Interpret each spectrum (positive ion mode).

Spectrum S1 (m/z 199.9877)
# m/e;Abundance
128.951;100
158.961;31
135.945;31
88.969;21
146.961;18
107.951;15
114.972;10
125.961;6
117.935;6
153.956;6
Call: Reads as inorganic or metal-containing ion. RT 338 s.

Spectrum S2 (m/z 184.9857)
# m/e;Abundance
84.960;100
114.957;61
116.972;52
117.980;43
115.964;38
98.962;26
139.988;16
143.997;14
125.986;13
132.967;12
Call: Reads as inorganic or metal-containing ion. RT 342 s.

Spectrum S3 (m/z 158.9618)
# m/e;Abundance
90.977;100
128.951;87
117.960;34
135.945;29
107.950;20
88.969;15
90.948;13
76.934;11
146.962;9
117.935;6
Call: Reads as inorganic or metal-containing ion. RT 346 s.

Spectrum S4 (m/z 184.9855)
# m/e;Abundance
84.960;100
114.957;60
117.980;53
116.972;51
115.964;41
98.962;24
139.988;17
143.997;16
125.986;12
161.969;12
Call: Reads as inorganic or metal-containing ion. RT 347 s.

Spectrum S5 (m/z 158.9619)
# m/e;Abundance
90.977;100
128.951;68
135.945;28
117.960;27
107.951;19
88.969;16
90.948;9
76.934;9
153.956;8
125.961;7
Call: Reads as inorganic or metal-containing ion. RT 352 s.

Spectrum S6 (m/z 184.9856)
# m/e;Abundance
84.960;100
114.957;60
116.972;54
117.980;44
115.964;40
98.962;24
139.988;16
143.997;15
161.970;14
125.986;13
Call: Reads as inorganic or metal-containing ion. RT 352 s.

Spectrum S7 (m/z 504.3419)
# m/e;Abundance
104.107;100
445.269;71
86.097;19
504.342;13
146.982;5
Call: A weak lead: LPC O-16:0, C24H52NO6P, [M+Na]+. RT 357 s.
Fragment ions: 86.097 = C5H12N+; 104.107 = C5H14NO+; 146.982 = C2H5NaO4P+; 445.269 = C21H43NaO6P+ (C3H9N lost); 504.342 = C24H52NNaO6P+ precursor

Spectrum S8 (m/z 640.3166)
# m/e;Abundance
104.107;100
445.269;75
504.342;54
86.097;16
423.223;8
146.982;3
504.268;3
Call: Formula: undetermined. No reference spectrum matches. RT 358 s.

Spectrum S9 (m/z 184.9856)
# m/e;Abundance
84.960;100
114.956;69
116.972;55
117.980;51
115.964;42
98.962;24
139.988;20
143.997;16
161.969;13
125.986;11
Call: Reads as inorganic or metal-containing ion. RT 360 s.

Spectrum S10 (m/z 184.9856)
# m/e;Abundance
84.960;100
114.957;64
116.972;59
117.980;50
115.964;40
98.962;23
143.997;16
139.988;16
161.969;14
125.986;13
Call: Reads as inorganic or metal-containing ion. RT 365 s.

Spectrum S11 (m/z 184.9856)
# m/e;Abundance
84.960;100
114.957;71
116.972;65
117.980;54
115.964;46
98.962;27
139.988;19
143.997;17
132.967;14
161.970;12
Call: Reads as inorganic or metal-containing ion. RT 370 s.

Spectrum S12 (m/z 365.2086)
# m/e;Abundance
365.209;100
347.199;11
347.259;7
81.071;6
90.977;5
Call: Ion C22H30NaO3+, likely [M+Na]+ of C22H30O3; structure open. This ion alone may not settle the call. RT 372 s.
Fragment ions: 81.071 = C6H9+; 347.199 = C22H28NaO2+ (H2O lost); 365.209 = C22H30NaO3+ precursor

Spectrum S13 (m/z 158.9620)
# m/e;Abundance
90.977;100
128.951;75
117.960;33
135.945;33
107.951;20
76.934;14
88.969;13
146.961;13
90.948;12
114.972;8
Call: Reads as inorganic or metal-containing ion. RT 372 s.

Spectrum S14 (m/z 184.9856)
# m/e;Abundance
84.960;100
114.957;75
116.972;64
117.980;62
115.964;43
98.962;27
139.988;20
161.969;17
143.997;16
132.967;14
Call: Reads as inorganic or metal-containing ion. RT 376 s.

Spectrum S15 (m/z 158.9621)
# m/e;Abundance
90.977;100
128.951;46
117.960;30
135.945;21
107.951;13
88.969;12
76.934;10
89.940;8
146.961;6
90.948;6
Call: Reads as inorganic or metal-containing ion. RT 382 s.

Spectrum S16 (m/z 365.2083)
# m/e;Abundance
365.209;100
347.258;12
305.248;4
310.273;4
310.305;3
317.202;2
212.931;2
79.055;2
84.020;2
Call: The ion is C22H30NaO3+. This ion alone may not settle the call. RT 385 s.

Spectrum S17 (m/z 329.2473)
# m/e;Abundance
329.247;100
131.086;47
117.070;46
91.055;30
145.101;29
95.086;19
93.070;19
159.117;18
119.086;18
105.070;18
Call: Probably FA 22:5;O, C22H34O3, as [M+H-H2O]+. RT 386 s.
Fragment ions: 91.055 = C7H7+; 93.070 = C7H9+; 95.086 = C7H11+; 105.070 = C8H9+; 117.070 = C9H9+; 119.086 = C9H11+; 131.086 = C10H11+; 145.101 = C11H13+; 159.117 = C12H15+; 329.247 = C22H33O2+ precursor

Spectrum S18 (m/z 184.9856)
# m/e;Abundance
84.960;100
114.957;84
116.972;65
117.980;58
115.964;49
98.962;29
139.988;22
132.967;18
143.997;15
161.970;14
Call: Reads as inorganic or metal-containing ion. RT 387 s.

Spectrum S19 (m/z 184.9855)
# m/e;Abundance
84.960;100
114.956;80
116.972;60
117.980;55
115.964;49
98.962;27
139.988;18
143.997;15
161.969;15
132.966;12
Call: Reads as inorganic or metal-containing ion. RT 392 s.

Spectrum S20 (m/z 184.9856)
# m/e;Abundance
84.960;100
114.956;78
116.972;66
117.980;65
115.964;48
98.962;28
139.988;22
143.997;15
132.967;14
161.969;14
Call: Reads as inorganic or metal-containing ion. RT 397 s.

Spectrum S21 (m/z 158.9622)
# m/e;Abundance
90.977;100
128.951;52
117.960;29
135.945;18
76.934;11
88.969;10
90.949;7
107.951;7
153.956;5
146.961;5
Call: Reads as inorganic or metal-containing ion. RT 398 s.

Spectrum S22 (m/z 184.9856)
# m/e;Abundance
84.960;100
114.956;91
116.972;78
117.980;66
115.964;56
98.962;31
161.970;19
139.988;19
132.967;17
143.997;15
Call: Reads as inorganic or metal-containing ion. RT 402 s.

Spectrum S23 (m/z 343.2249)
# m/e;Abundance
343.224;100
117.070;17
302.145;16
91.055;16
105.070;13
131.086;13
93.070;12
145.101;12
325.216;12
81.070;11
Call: Neutral losses: H2O to 325.216. Formula: undetermined. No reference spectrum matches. RT 409 s.

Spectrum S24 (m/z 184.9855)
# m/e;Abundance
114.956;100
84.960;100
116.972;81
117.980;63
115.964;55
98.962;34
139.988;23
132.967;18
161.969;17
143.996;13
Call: Reads as inorganic or metal-containing ion. RT 413 s.

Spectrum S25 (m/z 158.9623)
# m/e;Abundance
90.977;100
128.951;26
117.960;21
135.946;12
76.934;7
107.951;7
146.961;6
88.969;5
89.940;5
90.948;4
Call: Reads as inorganic or metal-containing ion. RT 416 s.

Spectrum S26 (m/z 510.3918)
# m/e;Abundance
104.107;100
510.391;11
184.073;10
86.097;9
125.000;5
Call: Probably LPC O-18:0, C26H56NO6P, as [M+H]+. RT 418 s.
Fragment ions: 86.097 = C5H12N+; 104.107 = C5H14NO+; 125.000 = C2H6O4P+; 184.073 = C5H15NO4P+; 510.391 = C26H57NO6P+ precursor

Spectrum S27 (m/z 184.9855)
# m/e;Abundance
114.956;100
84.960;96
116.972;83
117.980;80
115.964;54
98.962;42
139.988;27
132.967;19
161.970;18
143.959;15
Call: Reads as inorganic or metal-containing ion. RT 419 s.

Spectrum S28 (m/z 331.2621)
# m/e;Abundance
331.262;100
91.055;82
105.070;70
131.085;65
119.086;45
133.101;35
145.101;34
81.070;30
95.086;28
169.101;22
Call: Ion C22H35O2+, likely [M+H]+ of C22H34O2; structure open. Likely class: Fatty Acyls. RT 423 s.
Fragment ions: 81.070 = C6H9+; 91.055 = C7H7+; 95.086 = C7H11+; 105.070 = C8H9+; 119.086 = C9H11+; 131.085 = C10H11+; 133.101 = C10H13+; 145.101 = C11H13+; 169.101 = C13H13+; 331.262 = C22H35O2+ precursor

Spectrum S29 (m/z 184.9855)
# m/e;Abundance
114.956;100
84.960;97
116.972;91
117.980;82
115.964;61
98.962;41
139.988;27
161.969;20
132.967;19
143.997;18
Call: Reads as inorganic or metal-containing ion. RT 425 s.

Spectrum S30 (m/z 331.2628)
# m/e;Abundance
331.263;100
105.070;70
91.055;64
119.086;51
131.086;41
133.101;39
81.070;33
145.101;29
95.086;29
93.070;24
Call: Ion C22H35O2+, likely [M+H]+ of C22H34O2; structure open. Likely class: Fatty Acyls. RT 428 s.
Fragment ions: 81.070 = C6H9+; 91.055 = C7H7+; 93.070 = C7H9+; 95.086 = C7H11+; 105.070 = C8H9+; 119.086 = C9H11+; 131.086 = C10H11+; 133.101 = C10H13+; 145.101 = C11H13+; 331.263 = C22H35O2+ precursor

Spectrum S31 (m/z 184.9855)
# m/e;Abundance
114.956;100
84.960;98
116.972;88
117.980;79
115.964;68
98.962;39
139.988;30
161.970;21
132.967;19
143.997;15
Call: Reads as inorganic or metal-containing ion. RT 430 s.

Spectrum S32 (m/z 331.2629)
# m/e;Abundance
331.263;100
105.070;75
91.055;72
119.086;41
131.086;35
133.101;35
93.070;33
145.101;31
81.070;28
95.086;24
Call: Ion C22H35O2+, likely [M+H]+ of C22H34O2; structure open. Likely class: Fatty Acyls. RT 433 s.
Fragment ions: 81.070 = C6H9+; 91.055 = C7H7+; 93.070 = C7H9+; 95.086 = C7H11+; 105.070 = C8H9+; 119.086 = C9H11+; 131.086 = C10H11+; 133.101 = C10H13+; 145.101 = C11H13+; 331.263 = C22H35O2+ precursor

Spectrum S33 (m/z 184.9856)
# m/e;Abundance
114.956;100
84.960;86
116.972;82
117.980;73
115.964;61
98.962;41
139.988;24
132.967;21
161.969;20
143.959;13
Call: Reads as inorganic or metal-containing ion. RT 442 s.

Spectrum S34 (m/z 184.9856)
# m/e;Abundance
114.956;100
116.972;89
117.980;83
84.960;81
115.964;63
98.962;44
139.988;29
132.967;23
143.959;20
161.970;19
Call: Reads as inorganic or metal-containing ion. RT 448 s.

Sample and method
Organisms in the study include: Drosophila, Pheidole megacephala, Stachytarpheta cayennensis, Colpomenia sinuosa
Instrument: Q Exactive
Method: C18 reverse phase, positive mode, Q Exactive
Extract: methanol-water (4:1)
Material: insect
Latitude and longitude as deposited: 21.64 N, 158.07 W
Title: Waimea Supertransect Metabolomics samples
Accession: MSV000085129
